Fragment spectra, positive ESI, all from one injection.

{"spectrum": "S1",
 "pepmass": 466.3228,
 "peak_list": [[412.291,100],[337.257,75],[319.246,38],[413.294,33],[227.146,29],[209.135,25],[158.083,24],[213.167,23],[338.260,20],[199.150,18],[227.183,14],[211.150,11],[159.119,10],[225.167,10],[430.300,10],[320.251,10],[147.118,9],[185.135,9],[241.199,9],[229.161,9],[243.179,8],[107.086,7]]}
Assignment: [M+H]+ of C26H43NO6; best candidate, uncertain: glycocholic acid, CC(CCC(=O)NCC(=O)O)C1CCC2C3C(O)CC4CC(O)CCC4(C)C3CC(O)C12C. (p = 0.56). Retention 287 s.
Peak formulas, by exact mass: 107.086 C8H11+ | 147.118 C11H15+ | 158.083 C7H12NO3+ | 159.119 C12H15+ | 199.150 C15H19+ | 209.135 C16H17+ | 211.150 C16H19+ | 213.167 C16H21+ | 225.167 C17H21+ | 227.146 C16H19O+ | 227.183 C17H23+ | 229.161 C16H21O+ | 430.300 C26H40NO4+ (2 H2O lost)
Possible structures for C26H43NO6 [M+H]+ (probability): glycocholic acid, CC(CCC(=O)NCC(=O)O)C1CCC2C3C(O)CC4CC(O)CCC4(C)C3CC(O)C12C, p=0.56 | CC(CCC(=O)NCC(=O)O)C1CCC2C3(O)CCC4CC(O)CCC4(C)C3CC(O)C12C, p=0.06 | something else, p=0.38

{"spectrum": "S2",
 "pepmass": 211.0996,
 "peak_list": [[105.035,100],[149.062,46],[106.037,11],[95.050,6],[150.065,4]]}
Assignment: [M+H]+ of C11H14O4; a weak lead is 2-(2-Hydroxyethoxy)ethyl benzoate, O=C(OCCOCCO)c1ccccc1 or something close to it. Class: Benzene and substituted derivatives. (p = 0.52). Retention 297 s.
Peak formulas, by exact mass: 95.050 C6H7O+ (C5H8O3 lost) | 105.035 C7H5O+ (C4H10O3 lost)
Possible structures for C11H14O4 [M+H]+ (probability): 2-(2-Hydroxyethoxy)ethyl benzoate, O=C(OCCOCCO)c1ccccc1, p=0.41 | something else, p=0.59

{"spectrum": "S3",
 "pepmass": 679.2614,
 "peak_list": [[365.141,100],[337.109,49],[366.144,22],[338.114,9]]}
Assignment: Formula candidates: C33H43O15+ 0.50. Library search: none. Retention 299 s.

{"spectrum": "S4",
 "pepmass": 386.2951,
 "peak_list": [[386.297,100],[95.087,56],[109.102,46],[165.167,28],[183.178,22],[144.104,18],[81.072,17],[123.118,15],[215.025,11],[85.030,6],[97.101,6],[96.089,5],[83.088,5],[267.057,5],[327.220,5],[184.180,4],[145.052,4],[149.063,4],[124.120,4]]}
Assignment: Low-mass fragments fit 144.104 C7H14NO2+, 123.118 C9H15+, 109.102 C8H13+, 97.101 C7H13+, 95.087 C7H11+, 85.030 C4H5O2+, 81.072 C6H9+. No formula scored well. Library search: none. Retention 327 s.

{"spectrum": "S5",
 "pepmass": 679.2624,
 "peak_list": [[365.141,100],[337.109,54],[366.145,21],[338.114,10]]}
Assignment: Formula candidates: C33H43O15+ 0.38. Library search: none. Retention 331 s.

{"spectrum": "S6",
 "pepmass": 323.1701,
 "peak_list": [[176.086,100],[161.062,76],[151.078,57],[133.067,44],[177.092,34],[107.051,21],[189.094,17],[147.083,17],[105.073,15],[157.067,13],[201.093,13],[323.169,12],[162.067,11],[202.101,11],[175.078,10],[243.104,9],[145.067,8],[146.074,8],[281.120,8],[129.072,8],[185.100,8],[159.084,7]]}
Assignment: Formula candidates: C18H27O3S+ 0.25. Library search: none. Retention 353 s.

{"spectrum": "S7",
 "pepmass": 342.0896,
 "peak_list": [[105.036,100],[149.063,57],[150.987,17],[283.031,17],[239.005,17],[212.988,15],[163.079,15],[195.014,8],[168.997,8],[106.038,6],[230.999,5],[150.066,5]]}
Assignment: No formula scored well. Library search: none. Retention 362 s.

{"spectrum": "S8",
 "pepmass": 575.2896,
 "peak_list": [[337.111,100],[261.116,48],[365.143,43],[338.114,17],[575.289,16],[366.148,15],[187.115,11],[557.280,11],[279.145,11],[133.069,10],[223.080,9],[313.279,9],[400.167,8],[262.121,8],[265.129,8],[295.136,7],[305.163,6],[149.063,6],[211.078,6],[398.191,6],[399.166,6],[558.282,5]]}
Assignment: Neutral losses: H2O to 557.280. Formula candidates: C29H43N4O6S+ 0.09. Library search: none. Retention 378 s.

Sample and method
Sample origin: Homo sapiens
Acquired on: maXis
Preparation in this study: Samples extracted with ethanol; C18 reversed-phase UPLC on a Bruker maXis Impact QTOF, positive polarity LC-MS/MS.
Clinical group: healthy late preterm infant
Material: feces
Method: C18 RP-UPLC maXis Impact positive mode
Repository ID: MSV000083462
